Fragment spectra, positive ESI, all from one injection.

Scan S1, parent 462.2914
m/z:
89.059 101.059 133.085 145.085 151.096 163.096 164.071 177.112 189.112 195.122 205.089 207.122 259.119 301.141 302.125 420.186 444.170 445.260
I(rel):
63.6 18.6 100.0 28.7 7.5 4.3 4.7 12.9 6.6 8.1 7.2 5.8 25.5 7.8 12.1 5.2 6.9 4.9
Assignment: C19H44NO11+; most likely C19H40O11 as [M+NH4]+. No structure assigned. Class: Glycerolipids. A better scan would help confirm this. Estimated probability 0.91. Observed at 192 s.
Possible structures for C19H40O11 [M+NH4]+ (probability): OCCOCCOCCOCCOCC(O)COCCOCCOCCOCCO (in silico): 0.05 | OCCOCCOCCOCCOCCOCC(O)COCCOCCOCCO (in silico): 0.05 | other: 0.90

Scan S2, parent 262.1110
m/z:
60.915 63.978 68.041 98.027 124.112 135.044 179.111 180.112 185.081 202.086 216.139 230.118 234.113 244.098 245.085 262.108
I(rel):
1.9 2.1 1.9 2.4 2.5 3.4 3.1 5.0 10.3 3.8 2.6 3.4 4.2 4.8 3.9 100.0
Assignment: The ion is C11H20NO4S+. A better scan would help confirm this. Observed at 184 s.

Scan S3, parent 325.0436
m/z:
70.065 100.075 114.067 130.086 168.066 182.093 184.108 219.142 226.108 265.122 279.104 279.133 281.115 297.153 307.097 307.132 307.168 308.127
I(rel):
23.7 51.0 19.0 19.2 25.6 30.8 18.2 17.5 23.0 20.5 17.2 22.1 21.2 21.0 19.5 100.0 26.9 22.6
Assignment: Fragments with one fitting formula: 130.086 C6H12NO2+, 100.075 C5H10NO+, 70.065 C4H8N+. No formula scored well. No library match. Observed at 38 s.

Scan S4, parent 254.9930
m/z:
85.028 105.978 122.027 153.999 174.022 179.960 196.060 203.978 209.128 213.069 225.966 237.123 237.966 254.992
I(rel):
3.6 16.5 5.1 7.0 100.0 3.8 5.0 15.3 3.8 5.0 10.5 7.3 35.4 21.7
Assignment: Reads as calcium adduct ion (CaC8H6N3O3Na+). Estimated probability 0.52. Observed at 116 s.

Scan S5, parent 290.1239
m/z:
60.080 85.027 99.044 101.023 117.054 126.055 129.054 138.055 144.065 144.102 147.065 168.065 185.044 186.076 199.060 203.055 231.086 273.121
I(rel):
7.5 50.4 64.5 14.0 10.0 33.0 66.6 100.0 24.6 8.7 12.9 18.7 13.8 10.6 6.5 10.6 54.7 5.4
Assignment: Mass differences fit C6H10O4 to 144.065. Peaks explained: 138.055 C7H8NO2+, 129.054 C6H9O3+. Tentative composition C12H20NO7+. Estimated probability 0.86. Observed at 142 s.

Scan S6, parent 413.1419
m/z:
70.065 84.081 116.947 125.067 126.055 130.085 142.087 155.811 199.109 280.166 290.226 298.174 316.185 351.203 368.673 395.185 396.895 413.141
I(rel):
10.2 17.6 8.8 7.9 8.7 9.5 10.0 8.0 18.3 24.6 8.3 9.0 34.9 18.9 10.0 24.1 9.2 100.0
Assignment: Tentative composition C15H21N6O8+. A better scan would help confirm this. Observed at 152 s.

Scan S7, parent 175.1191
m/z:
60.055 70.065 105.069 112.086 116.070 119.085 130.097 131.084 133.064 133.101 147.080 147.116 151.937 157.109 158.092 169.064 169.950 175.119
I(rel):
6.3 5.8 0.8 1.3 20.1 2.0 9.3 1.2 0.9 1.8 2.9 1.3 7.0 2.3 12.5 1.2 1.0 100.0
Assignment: Mass differences fit NH3 to 158.092, CH3NO to 130.097. [M+H]+ of C6H14N4O2, probably Arginine, NC(N)=NCCCC(N)C(=O)O. Class: Carboxylic acids and derivatives. Estimated probability 0.84. Observed at 47 s.
Possible structures for C6H14N4O2 [M+H]+ (probability): Arginine, NC(N)=NCCCC(N)C(=O)O: 0.84 | other: 0.16

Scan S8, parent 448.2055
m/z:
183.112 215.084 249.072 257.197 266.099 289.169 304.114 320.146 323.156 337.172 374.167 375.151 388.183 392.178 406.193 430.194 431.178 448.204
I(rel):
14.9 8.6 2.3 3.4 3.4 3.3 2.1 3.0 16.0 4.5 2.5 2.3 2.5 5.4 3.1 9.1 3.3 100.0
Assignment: Mass differences fit NH3 to 431.178, H2O to 430.194, C2H2O to 406.193, C2H4O2 to 388.183. Candidate ion formulas, none certain: C26H30N3O2S+ 0.67; C20H31N3NaO7+ 0.21. The first would be C26H29N3O2S as [M+H]+. Under C26H30N3O2S+: fragments: 323.156 C20H23N2S+, 183.112 C9H15N2O2+. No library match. Observed at 114 s.

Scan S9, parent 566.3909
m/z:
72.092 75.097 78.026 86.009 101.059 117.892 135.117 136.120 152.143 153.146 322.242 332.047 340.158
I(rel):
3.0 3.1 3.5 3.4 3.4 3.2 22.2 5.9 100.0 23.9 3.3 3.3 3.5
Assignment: Fragments with one fitting formula: 152.143 C10H18N+, 135.117 C10H15+. Candidate ion formulas, none certain: C28H56NO10+ 0.53. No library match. Observed at 213 s.

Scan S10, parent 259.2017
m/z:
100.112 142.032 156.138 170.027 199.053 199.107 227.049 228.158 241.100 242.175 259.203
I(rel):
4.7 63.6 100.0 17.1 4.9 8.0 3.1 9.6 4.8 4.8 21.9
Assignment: Assigned ions: 228.158 C12H22NO3+, 156.138 C9H18NO+. Tentative composition C13H27N2O3+. Estimated probability 0.58. Observed at 182 s.

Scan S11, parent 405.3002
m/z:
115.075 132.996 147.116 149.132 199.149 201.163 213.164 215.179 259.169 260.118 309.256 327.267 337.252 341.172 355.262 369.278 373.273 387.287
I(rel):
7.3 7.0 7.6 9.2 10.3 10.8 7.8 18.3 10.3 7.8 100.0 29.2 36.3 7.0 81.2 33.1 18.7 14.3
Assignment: Mass differences fit H2O to 387.287, CH4O to 373.273, 2 H2O to 369.278. [M+H]+ of C25H40O4; probably methyl (3alpha)-3-hydroxy-12-oxocholan-24-oate, COC(=O)CCC(C)C1CCC2C3CCC4CC(O)CCC4(C)C3CC(=O)C12C or a near isomer. Class: Steroids and steroid derivatives. A better scan would help confirm this. Estimated probability 0.78. Observed at 25 s.
Possible structures for C25H40O4 [M+H]+ (probability): methyl (3alpha)-3-hydroxy-12-oxocholan-24-oate, COC(=O)CCC(C)C1CCC2C3CCC4CC(O)CCC4(C)C3CC(=O)C12C: 0.21 | COC(=O)CCC(C)C1CCC2C3CCC4CCCCC4(C)C3C(O)C(=O)C12C: 0.08 | COC1CCC2(C)C(CCC3C2CC(=O)C2(C)C(C(C)CCC(=O)O)CCC32)C1: 0.06 | other: 0.65

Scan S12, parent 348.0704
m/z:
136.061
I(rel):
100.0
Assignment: [M+H]+ of C10H14N5O7P, probably adenosine 5'-monophosphate, Nc1ncnc2c1ncn2C1OC(COP(=O)(O)O)C(O)C1O. Class: Purine nucleotides. Estimated probability 0.81. Observed at 49 s.
Possible structures for C10H14N5O7P [M+H]+ (probability): adenosine 5'-monophosphate, Nc1ncnc2c1ncn2C1OC(COP(=O)(O)O)C(O)C1O: 0.81 | other: 0.19

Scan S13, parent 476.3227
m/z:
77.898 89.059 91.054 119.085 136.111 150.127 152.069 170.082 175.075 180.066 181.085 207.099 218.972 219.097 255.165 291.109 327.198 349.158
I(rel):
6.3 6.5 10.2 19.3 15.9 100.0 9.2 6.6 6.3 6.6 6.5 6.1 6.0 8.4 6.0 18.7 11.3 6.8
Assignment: Tentative composition C24H46NO8+. The call may need more than this one scan. Estimated probability 0.65. Observed at 179 s.

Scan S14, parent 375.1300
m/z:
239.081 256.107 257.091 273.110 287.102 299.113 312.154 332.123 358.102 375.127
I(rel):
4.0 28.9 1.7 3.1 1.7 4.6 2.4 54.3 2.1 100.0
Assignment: Mass differences fit HNCO to 332.123. Assigned ions: 332.123 C16H18N3O5+, 256.107 C14H14N3O2+. C17H19N4O6+; most likely C17H18N4O6 as [M+H]+. No structure assigned. Class: Indoles and derivatives. Estimated probability 0.86. Observed at 130 s.

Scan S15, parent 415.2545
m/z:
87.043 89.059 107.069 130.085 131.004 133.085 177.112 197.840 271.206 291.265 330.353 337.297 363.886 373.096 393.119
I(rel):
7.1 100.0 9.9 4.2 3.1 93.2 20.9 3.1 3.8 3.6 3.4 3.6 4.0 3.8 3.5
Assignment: Assigned ions: 177.112 C8H17O4+, 133.085 C6H13O3+, 107.069 C4H11O3+, 89.059 C4H9O2+, 87.043 C4H7O2+. [M+H]+ of C18H38O10; best candidate, uncertain: Nonaethylene glycol, OCCOCCOCCOCCOCCOCCOCCOCCOCCO. Class: Organooxygen compounds. Estimated probability 0.59. Observed at 23 s.
Possible structures for C18H38O10 [M+H]+ (probability): Nonaethylene glycol, OCCOCCOCCOCCOCCOCCOCCOCCOCCO: 0.59 | other: 0.41

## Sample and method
Source given for the study: environmental samples
Instrument: LTQ Orbitrap Elite
Material: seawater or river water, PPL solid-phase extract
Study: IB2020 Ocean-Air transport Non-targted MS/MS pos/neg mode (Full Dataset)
